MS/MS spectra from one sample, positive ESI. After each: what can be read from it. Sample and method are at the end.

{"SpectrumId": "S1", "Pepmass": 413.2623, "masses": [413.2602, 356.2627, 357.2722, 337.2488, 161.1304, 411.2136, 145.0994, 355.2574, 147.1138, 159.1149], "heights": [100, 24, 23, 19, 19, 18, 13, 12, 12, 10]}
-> No formula scored well. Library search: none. Retention time: 7.7 min.

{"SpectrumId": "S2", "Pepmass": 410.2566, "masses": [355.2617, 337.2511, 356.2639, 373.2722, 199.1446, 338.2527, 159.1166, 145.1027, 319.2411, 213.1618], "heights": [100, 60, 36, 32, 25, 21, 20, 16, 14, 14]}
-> By mass alone: 159.1166 C12H15+. No formula scored well. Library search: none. Retention time: 7.8 min.

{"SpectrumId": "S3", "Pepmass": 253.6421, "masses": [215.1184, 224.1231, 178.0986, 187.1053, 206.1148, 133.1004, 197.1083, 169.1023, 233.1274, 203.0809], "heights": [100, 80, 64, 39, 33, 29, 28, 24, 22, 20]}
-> No formula scored well. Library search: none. Retention time: 7.8 min.

{"SpectrumId": "S4", "Pepmass": 540.3677, "masses": [166.0853, 120.0810, 339.2691, 355.2545, 201.1622, 227.1808, 447.2414, 504.3433, 411.2328, 167.0924], "heights": [100, 44, 27, 18, 18, 18, 18, 17, 14, 13], "label": ["C9H12NO2+", "C8H10N+", "", "", "C15H21+", "", "", "C33H46NO3+ loss of 2 H2O", "", "C9H13NO2+•"]}
-> Tentatively Phe-DCA, CC(CCC(=O)NC(Cc1ccccc1)C(=O)O)C1CCC2C3CCC4CC(O)CCC4(C)C3CC(O)C12C or a related isomer (C33H49NO5, [M+H]+). (p = 0.60). Retention time: 7.9 min.
Chance of each structure for C33H49NO5 [M+H]+: Phenylalanine conjugated chenodeoxycholic acid, CC(CCC(=O)NC(Cc1ccccc1)C(=O)O)C1CCC2C3C(O)CC4CC(O)CCC4(C)C3CCC12C: 0.16; COC(=O)C(NC(=O)CCC(C)C1CCC2C3CCC4CC(O)CCC4(C)C3CC(O)C12C)c1ccccc1: 0.04; Phe-DCA, CC(CCC(=O)NC(Cc1ccccc1)C(=O)O)C1CCC2C3CCC4CC(O)CCC4(C)C3CC(O)C12C: 0.04; not listed: 0.76

{"SpectrumId": "S5", "Pepmass": 556.3605, "masses": [166.0842, 337.2496, 120.0805, 213.1627, 502.3327, 520.3400, 209.1308, 503.3382, 182.0810, 215.1749], "heights": [100, 64, 58, 49, 46, 43, 33, 29, 29, 29], "label": ["", "C24H33O+", "C8H10N+", "C16H21+", "C33H44NO3+ loss of 3 H2O", "C33H46NO4+ loss of 2 H2O", "C16H17+", "C33H45NO3+•", "C9H12NO3+", ""]}
-> Ion formula C33H50NO6+; adduct and structure open. (p = 0.99). Retention time: 7.9 min.

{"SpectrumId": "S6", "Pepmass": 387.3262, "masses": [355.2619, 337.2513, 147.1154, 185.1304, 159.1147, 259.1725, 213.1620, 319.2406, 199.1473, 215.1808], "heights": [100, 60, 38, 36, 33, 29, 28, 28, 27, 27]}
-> By mass alone: 147.1154 C11H15+. No formula scored well. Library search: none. Retention time: 7.9 min.

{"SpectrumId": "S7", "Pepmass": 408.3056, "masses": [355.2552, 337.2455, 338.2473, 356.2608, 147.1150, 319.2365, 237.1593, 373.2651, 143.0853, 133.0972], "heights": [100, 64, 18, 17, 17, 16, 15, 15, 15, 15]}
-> By mass alone: 143.0853 C11H11+. No formula scored well. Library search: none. Retention time: 7.9 min.

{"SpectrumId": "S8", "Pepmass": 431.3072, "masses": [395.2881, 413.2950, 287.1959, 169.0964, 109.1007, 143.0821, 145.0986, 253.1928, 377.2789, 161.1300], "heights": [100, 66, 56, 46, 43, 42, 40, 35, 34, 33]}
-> Precursor loses H2O to 413.2950. By mass alone: 109.1007 C8H13+. No formula scored well. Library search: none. Retention time: 7.9 min.

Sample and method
Organism: Homo sapiens
Instrument: maXis
Preparation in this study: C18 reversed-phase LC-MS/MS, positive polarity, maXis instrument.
Material: stool
Method: C18 LC-MS/MS, positive mode, maXis
Clinical group: inflammatory bowel disease
Title: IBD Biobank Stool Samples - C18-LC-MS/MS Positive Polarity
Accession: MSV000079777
